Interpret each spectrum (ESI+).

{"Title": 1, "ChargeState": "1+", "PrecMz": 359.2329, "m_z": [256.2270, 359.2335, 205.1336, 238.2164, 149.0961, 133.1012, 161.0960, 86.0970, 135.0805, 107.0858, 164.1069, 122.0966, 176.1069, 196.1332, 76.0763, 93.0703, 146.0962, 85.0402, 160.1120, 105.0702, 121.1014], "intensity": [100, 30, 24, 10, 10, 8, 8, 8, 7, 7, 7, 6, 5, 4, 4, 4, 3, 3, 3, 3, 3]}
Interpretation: Tentative composition C21H31N2O3+. A better scan would help confirm this. Eluted at 5.5 min.

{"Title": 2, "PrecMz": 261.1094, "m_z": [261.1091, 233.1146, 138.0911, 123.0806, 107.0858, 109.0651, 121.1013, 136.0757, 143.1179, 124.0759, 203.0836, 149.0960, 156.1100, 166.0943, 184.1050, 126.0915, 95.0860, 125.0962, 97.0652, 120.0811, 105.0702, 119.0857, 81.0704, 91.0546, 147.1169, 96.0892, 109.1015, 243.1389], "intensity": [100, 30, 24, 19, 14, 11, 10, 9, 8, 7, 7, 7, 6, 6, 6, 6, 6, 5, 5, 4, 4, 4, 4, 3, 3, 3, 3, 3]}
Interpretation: Mass differences fit CO to 233.1146. Low-mass fragments fit 149.0960 C10H13O+, 147.1169 C11H15+, 143.1179 C7H15N2O+, 138.0911 C8H12NO+, 136.0757 C8H10NO+, 126.0915 C7H12NO+, 125.0962 C8H13O+, 124.0759 C7H10NO+, 119.0857 C9H11+, 109.1015 C8H13+, 109.0651 C7H9O+, 107.0858 C8H11+, 105.0702 C8H9+, 97.0652 C6H9O+, 95.0860 C7H11+, 91.0546 C7H7+, 81.0704 C6H9+. Commonly read as 136.0757 (tyrosine immonium), though other structures fit. Tentative formulas, best first: C11H13N6O2+ 0.35. Eluted at 6.0 min.

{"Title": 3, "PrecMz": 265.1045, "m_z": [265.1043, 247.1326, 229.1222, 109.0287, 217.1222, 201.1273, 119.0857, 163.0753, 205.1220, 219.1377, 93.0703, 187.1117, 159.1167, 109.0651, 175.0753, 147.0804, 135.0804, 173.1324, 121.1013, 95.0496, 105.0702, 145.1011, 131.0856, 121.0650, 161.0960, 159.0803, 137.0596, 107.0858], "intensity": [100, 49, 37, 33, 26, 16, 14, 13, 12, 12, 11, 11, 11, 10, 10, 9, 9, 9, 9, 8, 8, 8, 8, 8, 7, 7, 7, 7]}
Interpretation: The ion is C12H18NaO5+. Another ion of the same compound would help confirm this. Eluted at 5.7 min.
Peak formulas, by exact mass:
  265.1043 = C12H18NaO5+ (precursor)
  175.0753 = C11H11O2+ (loss of CH7NaO3)
  163.0753 = C10H11O2+ (loss of C2H7NaO3)
  161.0960 = C11H13O+ (loss of CH5NaO4)
  159.0803 = C11H11O+ (loss of CH7NaO4)
  147.0804 = C10H11O+ (loss of C2H7NaO4)
  137.0596 = C8H9O2+ (loss of C4H9NaO3)
  121.0650 = C8H9O+ (loss of C4H9NaO4)
  119.0857 = C9H11+ (loss of C3H7NaO5)
  109.0651 = C7H9O+ (loss of C5H9NaO4)
  109.0287 = C6H5O2+ (loss of C6H13NaO3)
  107.0858 = C8H11+ (loss of C4H7NaO5)
  105.0702 = C8H9+ (loss of C4H9NaO5)
  95.0496 = C6H7O+ (loss of C6H11NaO4)
  93.0703 = C7H9+ (loss of C5H9NaO5)

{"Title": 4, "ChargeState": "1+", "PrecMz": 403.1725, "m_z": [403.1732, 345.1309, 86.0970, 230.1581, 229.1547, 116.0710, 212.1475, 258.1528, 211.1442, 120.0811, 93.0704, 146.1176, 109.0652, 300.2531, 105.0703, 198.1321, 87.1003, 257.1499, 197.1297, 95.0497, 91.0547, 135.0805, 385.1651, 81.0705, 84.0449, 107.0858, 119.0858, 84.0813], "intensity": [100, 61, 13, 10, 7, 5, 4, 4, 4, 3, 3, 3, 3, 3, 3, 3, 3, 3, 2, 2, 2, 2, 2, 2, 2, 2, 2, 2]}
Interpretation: Low-mass fragments fit 120.0811 C8H10N+, 116.0710 C5H10NO2+, 86.0970 C5H12N+. Commonly read as 86.0970 (leucine or isoleucine immonium), though other structures fit. Tentative formulas, best first: C18H31N2O4S2+ 0.20. Eluted at 5.8 min.

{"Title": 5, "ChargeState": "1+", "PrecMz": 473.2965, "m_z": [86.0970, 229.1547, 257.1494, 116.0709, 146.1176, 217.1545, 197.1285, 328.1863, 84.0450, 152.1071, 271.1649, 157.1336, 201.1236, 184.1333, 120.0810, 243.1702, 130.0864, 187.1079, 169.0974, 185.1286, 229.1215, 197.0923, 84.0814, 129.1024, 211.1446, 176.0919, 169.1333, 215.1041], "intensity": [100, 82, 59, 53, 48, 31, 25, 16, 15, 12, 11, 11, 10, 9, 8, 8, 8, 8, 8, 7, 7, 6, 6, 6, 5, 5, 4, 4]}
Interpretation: Likely formula C22H40N4O7 ([M+H]+, ion C22H41N4O7+). Class: Polypeptides. A better scan would help confirm this. Eluted at 5.6 min.
Peak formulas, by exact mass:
  328.1863 = C15H26N3O5+ (loss of C7H15NO2)
  271.1649 = C13H23N2O4+
  257.1494 = C12H21N2O4+
  243.1702 = C12H23N2O3+
  229.1547 = C11H21N2O3+
  217.1545 = C10H21N2O3+
  211.1446 = C11H19N2O2+
  201.1236 = C9H17N2O3+
  197.1285 = C10H17N2O2+
  197.0923 = C9H13N2O3+
  187.1079 = C8H15N2O3+
  185.1286 = C9H17N2O2+
  184.1333 = C10H18NO2+
  176.0919 = C7H14NO4+
  169.1333 = C9H17N2O+
  169.0974 = C8H13N2O2+
  157.1336 = C8H17N2O+
  152.1071 = C9H14NO+
  146.1176 = C7H16NO2+
  130.0864 = C6H12NO2+
  129.1024 = C6H13N2O+
  120.0810 = C8H10N+
  116.0709 = C5H10NO2+
  86.0970 = C5H12N+
  84.0814 = C5H10N+
  84.0450 = C4H6NO+

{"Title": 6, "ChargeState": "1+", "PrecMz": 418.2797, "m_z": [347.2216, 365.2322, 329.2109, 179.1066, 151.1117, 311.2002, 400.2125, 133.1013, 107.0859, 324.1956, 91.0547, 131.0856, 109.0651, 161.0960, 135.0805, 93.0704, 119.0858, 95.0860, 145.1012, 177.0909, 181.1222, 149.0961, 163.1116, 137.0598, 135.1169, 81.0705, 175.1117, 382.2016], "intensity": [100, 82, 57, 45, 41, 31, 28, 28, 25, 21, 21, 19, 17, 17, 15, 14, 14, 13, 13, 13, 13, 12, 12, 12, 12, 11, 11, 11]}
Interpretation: Tentative composition C21H40NO7+. Another ion of the same compound would help confirm this. Eluted at 6.6 min.
Peak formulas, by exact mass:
  365.2322 = C21H33O5+ (loss of 2 H2O + NH3)
  347.2216 = C21H31O4+ (loss of H9NO3)
  329.2109 = C21H29O3+ (loss of H11NO4)
  181.1222 = C11H17O2+
  179.1066 = C11H15O2+
  177.0909 = C11H13O2+
  175.1117 = C12H15O+
  163.1116 = C11H15O+
  161.0960 = C11H13O+
  151.1117 = C10H15O+
  149.0961 = C10H13O+
  137.0598 = C8H9O2+
  135.1169 = C10H15+
  119.0858 = C9H11+
  109.0651 = C7H9O+
  107.0859 = C8H11+
  95.0860 = C7H11+
  93.0704 = C7H9+
  91.0547 = C7H7+
  81.0705 = C6H9+

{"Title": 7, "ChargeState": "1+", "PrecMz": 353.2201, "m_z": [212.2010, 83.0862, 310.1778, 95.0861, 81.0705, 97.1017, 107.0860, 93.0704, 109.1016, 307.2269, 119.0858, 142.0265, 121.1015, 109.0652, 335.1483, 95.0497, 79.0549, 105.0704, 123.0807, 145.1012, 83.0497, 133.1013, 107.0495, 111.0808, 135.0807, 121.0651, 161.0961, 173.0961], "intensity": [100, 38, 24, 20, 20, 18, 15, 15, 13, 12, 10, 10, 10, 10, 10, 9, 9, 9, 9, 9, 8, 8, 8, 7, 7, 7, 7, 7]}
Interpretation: Mass differences fit C2H8NO4P to 212.2010. Low-mass fragments fit 121.0651 C8H9O+, 119.0858 C9H11+, 111.0808 C7H11O+, 109.1016 C8H13+, 109.0652 C7H9O+, 107.0860 C8H11+, 107.0495 C7H7O+, 105.0704 C8H9+, 97.1017 C7H13+, 95.0861 C7H11+, 95.0497 C6H7O+, 93.0704 C7H9+, 83.0497 C5H7O+. Eluted at 6.4 min.

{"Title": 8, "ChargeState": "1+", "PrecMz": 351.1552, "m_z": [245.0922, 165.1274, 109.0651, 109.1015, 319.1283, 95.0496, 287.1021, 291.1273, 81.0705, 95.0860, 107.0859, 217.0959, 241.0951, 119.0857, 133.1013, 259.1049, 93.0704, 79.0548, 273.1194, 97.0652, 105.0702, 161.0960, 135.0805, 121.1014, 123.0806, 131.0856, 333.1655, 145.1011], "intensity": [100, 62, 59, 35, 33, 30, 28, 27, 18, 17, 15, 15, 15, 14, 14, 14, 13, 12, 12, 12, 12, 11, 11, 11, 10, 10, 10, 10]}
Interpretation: The ion is C17H23N2O6+. A better scan would help confirm this. Eluted at 6.0 min.
Peak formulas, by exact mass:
  319.1283 = C16H19N2O5+ (loss of CH4O)
  287.1021 = C15H15N2O4+ (loss of C2H8O2)
  259.1049 = C11H17NO6+•
  245.0922 = C13H13N2O3+ (loss of C4H10O3)
  241.0951 = C11H15NO5+•
  165.1274 = C11H17O+ (loss of C6H6N2O5)
  161.0960 = C11H13O+ (loss of C6H10N2O5)
  119.0857 = C9H11+
  109.1015 = C8H13+
  109.0651 = C7H9O+
  107.0859 = C8H11+
  105.0702 = C8H9+
  97.0652 = C6H9O+
  95.0860 = C7H11+
  95.0496 = C6H7O+
  93.0704 = C7H9+
  81.0705 = C6H9+
  79.0548 = C6H7+

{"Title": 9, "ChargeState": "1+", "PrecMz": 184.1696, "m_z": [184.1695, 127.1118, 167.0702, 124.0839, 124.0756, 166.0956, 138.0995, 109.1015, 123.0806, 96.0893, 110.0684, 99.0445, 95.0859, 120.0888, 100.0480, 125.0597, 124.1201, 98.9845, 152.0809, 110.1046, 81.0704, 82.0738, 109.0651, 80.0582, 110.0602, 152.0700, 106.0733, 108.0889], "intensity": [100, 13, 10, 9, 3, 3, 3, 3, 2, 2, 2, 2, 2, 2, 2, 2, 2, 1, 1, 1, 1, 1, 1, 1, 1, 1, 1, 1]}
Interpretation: Tentative composition C11H22NO+. Eluted at 5.4 min.

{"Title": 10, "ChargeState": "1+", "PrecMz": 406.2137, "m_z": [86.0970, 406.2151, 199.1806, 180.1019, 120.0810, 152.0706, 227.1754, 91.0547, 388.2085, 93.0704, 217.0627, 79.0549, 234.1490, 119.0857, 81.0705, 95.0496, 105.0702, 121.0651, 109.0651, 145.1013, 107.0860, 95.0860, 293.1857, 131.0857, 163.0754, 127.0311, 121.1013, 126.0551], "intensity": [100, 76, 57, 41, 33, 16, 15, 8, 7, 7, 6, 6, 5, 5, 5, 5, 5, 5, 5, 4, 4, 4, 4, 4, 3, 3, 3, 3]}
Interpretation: Low-mass fragments fit 152.0706 C8H10NO2+, 120.0810 C8H10N+, 119.0857 C9H11+, 93.0704 C7H9+, 91.0547 C7H7+, 86.0970 C5H12N+. Commonly read as 120.0810 (phenylalanine immonium), 86.0970 (leucine or isoleucine immonium), though other structures fit. Eluted at 6.5 min.

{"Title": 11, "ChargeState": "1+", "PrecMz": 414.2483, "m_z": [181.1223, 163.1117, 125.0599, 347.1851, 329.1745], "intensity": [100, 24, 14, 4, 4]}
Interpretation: Likely formula C21H32O7 ([M+NH4]+, ion C21H36NO7+). Eluted at 6.6 min.
Peak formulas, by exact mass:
  347.1851 = C20H27O5+ (loss of CH9NO2)
  181.1223 = C11H17O2+
  163.1117 = C11H15O+
  125.0599 = C7H9O2+

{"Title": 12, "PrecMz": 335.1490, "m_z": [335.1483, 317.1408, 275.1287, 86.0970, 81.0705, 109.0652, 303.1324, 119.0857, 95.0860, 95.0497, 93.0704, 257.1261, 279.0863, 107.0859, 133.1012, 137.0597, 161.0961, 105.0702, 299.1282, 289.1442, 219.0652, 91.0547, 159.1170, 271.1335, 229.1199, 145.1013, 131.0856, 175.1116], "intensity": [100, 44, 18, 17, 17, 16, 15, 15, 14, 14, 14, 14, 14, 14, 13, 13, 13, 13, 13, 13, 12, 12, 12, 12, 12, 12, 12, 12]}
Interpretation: Mass differences fit 2 H2O to 299.1282, CH2O2 to 289.1442, C4H8 to 279.0863, C2H4O2 to 275.1287. Low-mass fragments fit 159.1170 C12H15+, 119.0857 C9H11+, 109.0652 C7H9O+, 107.0859 C8H11+, 105.0702 C8H9+, 95.0860 C7H11+, 95.0497 C6H7O+, 93.0704 C7H9+, 91.0547 C7H7+, 86.0970 C5H12N+, 81.0705 C6H9+. Commonly read as 91.0547 (benzyl or tropylium), 86.0970 (leucine or isoleucine immonium), though other structures fit. Eluted at 5.7 min.

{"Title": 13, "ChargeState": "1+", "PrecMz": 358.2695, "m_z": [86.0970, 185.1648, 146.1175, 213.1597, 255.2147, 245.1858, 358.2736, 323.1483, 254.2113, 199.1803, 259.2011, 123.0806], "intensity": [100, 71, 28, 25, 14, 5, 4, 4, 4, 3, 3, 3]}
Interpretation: [M+H]+ of C18H35N3O4; a weak lead is Leu-Leu-Ile, CCC(C)C(NC(=O)C(CC(C)C)NC(=O)C(N)CC(C)C)C(=O)O or something close to it. Class: Polypeptides. Eluted at 5.7 min.
Peak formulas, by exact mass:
  358.2736 = C18H36N3O4+ (precursor)
  254.2113 = C15H28NO2+ (loss of C3H8N2O2)
  245.1858 = C12H25N2O3+ (loss of C6H11NO)
  213.1597 = C11H21N2O2+ (loss of C7H15NO2)
  185.1648 = C10H21N2O+ (loss of C8H15NO3)
  146.1175 = C7H16NO2+
  86.0970 = C5H12N+

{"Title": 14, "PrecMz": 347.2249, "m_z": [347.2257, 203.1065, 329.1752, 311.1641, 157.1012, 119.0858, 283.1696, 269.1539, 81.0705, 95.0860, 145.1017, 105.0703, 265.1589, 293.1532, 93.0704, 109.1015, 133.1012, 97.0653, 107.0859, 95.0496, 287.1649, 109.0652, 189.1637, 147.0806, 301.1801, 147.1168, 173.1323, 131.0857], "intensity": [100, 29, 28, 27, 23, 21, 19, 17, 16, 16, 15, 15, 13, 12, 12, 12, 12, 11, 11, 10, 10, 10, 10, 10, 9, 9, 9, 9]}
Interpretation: Low-mass fragments fit 173.1323 C13H17+, 157.1012 C12H13+, 147.1168 C11H15+, 119.0858 C9H11+, 109.1015 C8H13+, 109.0652 C7H9O+, 107.0859 C8H11+, 105.0703 C8H9+, 97.0653 C6H9O+, 95.0860 C7H11+, 95.0496 C6H7O+, 93.0704 C7H9+, 81.0705 C6H9+. Eluted at 6.4 min.

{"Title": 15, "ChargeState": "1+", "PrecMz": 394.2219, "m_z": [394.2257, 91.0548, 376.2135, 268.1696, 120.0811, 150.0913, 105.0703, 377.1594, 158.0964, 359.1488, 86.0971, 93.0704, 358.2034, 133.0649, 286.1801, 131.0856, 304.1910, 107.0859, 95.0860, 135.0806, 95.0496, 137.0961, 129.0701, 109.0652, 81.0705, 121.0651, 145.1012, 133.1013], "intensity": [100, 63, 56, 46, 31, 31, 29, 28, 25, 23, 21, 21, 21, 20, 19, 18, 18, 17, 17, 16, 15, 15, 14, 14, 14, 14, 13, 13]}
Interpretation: Low-mass fragments fit 158.0964 C11H12N+, 150.0913 C9H12NO+, 137.0961 C9H13O+, 129.0701 C10H9+, 121.0651 C8H9O+, 120.0811 C8H10N+, 109.0652 C7H9O+, 107.0859 C8H11+, 105.0703 C8H9+, 95.0860 C7H11+, 95.0496 C6H7O+, 93.0704 C7H9+, 91.0548 C7H7+. Commonly read as 120.0811 (phenylalanine immonium), 91.0548 (benzyl or tropylium), though other structures fit. Eluted at 6.3 min.

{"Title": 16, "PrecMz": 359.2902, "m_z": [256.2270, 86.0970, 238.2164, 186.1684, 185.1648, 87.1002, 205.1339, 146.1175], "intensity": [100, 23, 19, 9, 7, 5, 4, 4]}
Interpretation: Tentative formulas, best first: C19H39N2O4+ 0.51. Top candidate: [M+H]+ of C19H38N2O4. If C19H39N2O4+: assigned ions: 256.2270 C15H30NO2+, 238.2164 C15H28NO+, 185.1648 C10H21N2O+, 86.0970 C5H12N+. Eluted at 5.6 min.

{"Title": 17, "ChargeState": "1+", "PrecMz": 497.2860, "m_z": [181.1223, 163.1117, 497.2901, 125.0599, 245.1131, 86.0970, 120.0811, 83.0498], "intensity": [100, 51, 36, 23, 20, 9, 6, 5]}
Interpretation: Low-mass fragments fit 163.1117 C11H15O+, 125.0599 C7H9O2+, 120.0811 C8H10N+, 86.0970 C5H12N+. Tentative formulas, best first: C25H41N2O8+ 0.19. Eluted at 5.7 min.

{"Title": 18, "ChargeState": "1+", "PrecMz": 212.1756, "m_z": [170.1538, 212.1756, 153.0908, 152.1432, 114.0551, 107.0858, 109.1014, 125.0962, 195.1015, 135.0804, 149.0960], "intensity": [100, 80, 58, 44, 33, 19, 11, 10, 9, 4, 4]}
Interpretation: Tentative composition C11H22N3O+. Eluted at 5.4 min.
Peak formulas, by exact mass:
  212.1756 = C11H22N3O+ (precursor)
  170.1538 = C10H20NO+ (loss of CH2N2)
  152.1432 = C10H18N+ (loss of CH4N2O)
  125.0962 = C8H13O+ (loss of C3H9N3)
  109.1014 = C8H13+ (loss of C3H9N3O)
  107.0858 = C8H11+ (loss of C3H11N3O)

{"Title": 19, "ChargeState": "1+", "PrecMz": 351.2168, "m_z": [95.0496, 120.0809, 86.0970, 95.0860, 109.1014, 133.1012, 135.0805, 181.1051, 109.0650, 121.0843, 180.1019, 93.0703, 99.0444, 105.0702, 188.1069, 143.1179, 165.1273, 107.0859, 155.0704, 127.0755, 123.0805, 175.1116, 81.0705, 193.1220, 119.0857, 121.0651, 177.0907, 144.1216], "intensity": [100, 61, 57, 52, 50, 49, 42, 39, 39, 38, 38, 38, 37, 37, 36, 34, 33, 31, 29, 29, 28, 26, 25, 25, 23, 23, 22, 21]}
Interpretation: Low-mass fragments fit 165.1273 C11H17O+, 155.0704 C8H11O3+, 143.1179 C7H15N2O+, 127.0755 C7H11O2+, 121.0651 C8H9O+, 120.0809 C8H10N+, 119.0857 C9H11+, 109.1014 C8H13+, 109.0650 C7H9O+, 107.0859 C8H11+, 105.0702 C8H9+, 99.0444 C5H7O2+, 95.0860 C7H11+, 95.0496 C6H7O+, 93.0703 C7H9+, 86.0970 C5H12N+. Commonly read as 120.0809 (phenylalanine immonium), 86.0970 (leucine or isoleucine immonium), though other structures fit. Eluted at 5.5 min.

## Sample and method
Source given for the study: environmental samples
MS platform: Q Exactive
Method: IODA acquisition, positive mode
Material: seawater dissolved organic matter
Data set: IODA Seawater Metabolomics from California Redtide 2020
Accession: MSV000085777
